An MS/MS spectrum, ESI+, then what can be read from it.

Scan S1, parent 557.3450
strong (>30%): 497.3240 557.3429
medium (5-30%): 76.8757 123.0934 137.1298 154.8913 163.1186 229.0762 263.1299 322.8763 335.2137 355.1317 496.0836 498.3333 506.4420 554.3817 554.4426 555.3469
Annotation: Tentative composition C31H50NaO7+. tR 9.1 min.

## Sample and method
Organism or sample type: Cyanobacteria
Instrument: maXis
Study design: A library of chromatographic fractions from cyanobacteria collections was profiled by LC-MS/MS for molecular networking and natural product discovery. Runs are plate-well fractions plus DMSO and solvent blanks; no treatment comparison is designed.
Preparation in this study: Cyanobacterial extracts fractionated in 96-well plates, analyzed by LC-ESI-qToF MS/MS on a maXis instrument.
This injection: method: LC-ESI-qToF MS/MS, maXis
Project: Cyanobacteria
Repository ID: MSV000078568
